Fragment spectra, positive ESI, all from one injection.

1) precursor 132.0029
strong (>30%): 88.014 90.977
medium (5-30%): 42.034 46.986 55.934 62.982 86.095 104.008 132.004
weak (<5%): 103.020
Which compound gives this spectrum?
Probably not a sample metabolite as such: salt cluster ion, C3H4NO2Na2+. This scan alone may not settle the call. RT 115 s.

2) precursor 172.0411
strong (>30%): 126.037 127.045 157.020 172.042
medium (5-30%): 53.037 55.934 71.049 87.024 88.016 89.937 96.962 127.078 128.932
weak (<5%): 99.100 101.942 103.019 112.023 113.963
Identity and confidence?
Ion C7H10NO2S+, likely [M+H]+ of C7H9NO2S; structure open. This scan alone may not settle the call. RT 129 s.
Structure candidates for C7H9NO2S [M+H]+, most likely first: NC(Cc1cccs1)C(=O)O 0.17; 2-(2,5-Dimethyl-1,3-thiazol-4-yl)acetic acid, Cc1nc(CC(=O)O)c(C)s1 0.08; something else 0.75
Peak assignments: 71.049 = C4H7O+; 126.037 = C6H8NS+ (loss of CH2O2); 157.020 = C6H7NO2S+•; 172.042 = C7H10NO2S+ (precursor)

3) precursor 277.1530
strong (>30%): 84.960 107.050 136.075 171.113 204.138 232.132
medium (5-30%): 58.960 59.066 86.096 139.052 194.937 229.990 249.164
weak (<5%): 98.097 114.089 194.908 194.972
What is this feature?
[M+H]+ of C15H20N2O3; probably Cyclo(Tyr-Leu), CC(C)CC1NC(=O)C(Cc2ccc(O)cc2)NC1=O or a near isomer. Class: Carboxylic acids and derivatives. This scan alone may not settle the call. RT 143 s.
Structure candidates for C15H20N2O3 [M+H]+, most likely first: Cyclo(Tyr-Leu), CC(C)CC1NC(=O)C(Cc2ccc(O)cc2)NC1=O 0.73; CCC(C)C1NC(=O)C(Cc2ccc(O)cc2)NC1=O 0.05; something else 0.22
Peak assignments: 86.096 = C5H12N+; 98.097 = C6H12N+; 136.075 = C8H10NO+; 171.113 = C8H15N2O2+; 204.138 = C13H18NO+ (loss of C2H3NO2); 232.132 = C14H18NO2+ (loss of CH3NO)

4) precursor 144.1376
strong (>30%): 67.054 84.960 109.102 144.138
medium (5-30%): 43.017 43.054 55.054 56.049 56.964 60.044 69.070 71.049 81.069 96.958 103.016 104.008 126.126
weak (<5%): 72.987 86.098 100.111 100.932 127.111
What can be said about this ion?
Ion C8H18NO+, likely [M+H]+ of C8H17NO; structure open. RT 163 s.
Structure candidates for C8H17NO [M+H]+, most likely first: Pseudoconhydrine, CCCC1CCC(O)CN1 0.15; 8-aminooctan-2-one, CC(=O)CCCCCCN 0.05; something else 0.80
Peak assignments: 43.017 = C2H3O+; 43.054 = C3H7+; 55.054 = C4H7+ (loss of C4H11NO); 56.049 = C3H6N+ (loss of C5H12O); 60.044 = C2H6NO+ (loss of C6H12); 67.054 = C5H7+ (loss of C3H11NO); 69.070 = C5H9+ (loss of C3H9NO); 71.049 = C4H7O+ (loss of C4H11N); 81.069 = C6H9+ (loss of C2H9NO); 100.111 = C6H14N+ (loss of C2H4O); 109.102 = C8H13+ (loss of H2O + NH3); 127.111 = C8H15O+ (loss of NH3); 144.138 = C8H18NO+ (precursor)

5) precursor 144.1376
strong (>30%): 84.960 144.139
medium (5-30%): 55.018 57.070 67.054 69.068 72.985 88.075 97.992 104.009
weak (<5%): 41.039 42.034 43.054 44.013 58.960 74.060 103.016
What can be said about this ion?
Ion C8H18NO+, likely [M+H]+ of C8H17NO; structure open. RT 223 s.

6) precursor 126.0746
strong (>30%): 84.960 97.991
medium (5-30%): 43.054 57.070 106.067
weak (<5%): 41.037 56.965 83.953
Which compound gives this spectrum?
Fragments with one fitting formula: 57.070 C4H9+. RT 259 s.

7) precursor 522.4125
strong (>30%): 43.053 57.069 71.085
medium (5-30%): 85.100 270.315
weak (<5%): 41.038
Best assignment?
Formula candidates: C31H56NO5+, score 0.81. Assuming C31H56NO5+: main product ions: 270.315 C18H40N+, 85.100 C6H13+, 71.085 C5H11+, 57.069 C4H9+, 43.053 C3H7+, 41.038 C3H5+. RT 408 s.

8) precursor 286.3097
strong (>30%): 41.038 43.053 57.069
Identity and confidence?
The ion is C18H40NO+. RT 431 s.
Peak assignments: 41.038 = C3H5+; 43.053 = C3H7+; 57.069 = C4H9+

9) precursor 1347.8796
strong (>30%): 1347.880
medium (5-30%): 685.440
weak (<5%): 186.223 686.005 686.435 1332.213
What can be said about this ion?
The ion is C84H126NaO8P2+. Another ion of the same compound would help confirm this. RT 449 s.

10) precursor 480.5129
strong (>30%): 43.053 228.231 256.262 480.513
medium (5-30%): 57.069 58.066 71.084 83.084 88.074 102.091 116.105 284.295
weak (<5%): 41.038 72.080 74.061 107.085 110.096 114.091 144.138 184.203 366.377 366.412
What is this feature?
Ion C32H66NO+, likely [M+H]+ of C32H65NO; structure open. RT 457 s.
Structure candidates for C32H65NO [M+H]+, most likely first: N-octadecyltetradecanamide, CCCCCCCCCCCCCCCCCCNC(=O)CCCCCCCCCCCCC 0.38; N-hexadecylhexadecanamide, CCCCCCCCCCCCCCCCNC(=O)CCCCCCCCCCCCCCC 0.27; something else 0.35
Peak assignments: 41.038 = C3H5+; 43.053 = C3H7+; 57.069 = C4H9+; 58.066 = C3H8N+; 72.080 = C4H10N+; 102.091 = C5H12NO+; 107.085 = C8H11+; 110.096 = C7H12N+; 114.091 = C6H12NO+; 144.138 = C8H18NO+; 228.231 = C14H30NO+; 256.262 = C16H34NO+; 284.295 = C18H38NO+; 480.513 = C32H66NO+ (precursor)

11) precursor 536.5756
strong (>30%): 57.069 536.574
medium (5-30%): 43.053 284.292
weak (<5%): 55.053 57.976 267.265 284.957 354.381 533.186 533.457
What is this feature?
The ion is C36H74NO+. This scan alone may not settle the call. RT 475 s.

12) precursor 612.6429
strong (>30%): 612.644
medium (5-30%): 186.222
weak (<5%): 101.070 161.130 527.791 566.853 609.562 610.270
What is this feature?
Fragments with one fitting formula: 101.070 C4H9N2O+. Formula candidates: C43H82N+, score 0.09. RT 514 s.

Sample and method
Species: Phaeobacter piscinae
MS platform: 6540 Q-TOF LC/MS
Study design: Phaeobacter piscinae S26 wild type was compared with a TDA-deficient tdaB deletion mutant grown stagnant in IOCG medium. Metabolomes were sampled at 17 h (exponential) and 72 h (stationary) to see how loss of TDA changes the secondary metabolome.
Strain: S26
Time: 17 h
Genome: PRJNA266107
Dataset: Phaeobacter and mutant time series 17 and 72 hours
